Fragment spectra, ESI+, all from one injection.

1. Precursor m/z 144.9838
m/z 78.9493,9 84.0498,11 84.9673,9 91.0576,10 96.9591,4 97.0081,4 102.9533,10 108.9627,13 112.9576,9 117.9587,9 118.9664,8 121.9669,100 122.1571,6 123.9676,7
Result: Likely inorganic or metal-containing ion. This scan alone may not settle the call. Estimated probability 0.77. Eluted at 3.6 min.

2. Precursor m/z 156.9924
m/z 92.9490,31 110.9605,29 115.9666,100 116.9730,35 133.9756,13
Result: Likely inorganic or metal-containing ion. Estimated probability 0.80. Eluted at 4.2 min.

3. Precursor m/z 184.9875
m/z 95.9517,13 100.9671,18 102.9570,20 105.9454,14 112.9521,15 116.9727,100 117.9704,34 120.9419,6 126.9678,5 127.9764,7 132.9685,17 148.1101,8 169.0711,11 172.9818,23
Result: Likely inorganic or metal-containing ion. This scan alone may not settle the call. Estimated probability 0.78. Eluted at 4.8 min.

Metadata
MS platform: maXis
Preparation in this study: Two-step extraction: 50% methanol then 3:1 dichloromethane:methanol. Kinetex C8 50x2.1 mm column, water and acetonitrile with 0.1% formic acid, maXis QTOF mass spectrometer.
Run type: pooled QC
Title: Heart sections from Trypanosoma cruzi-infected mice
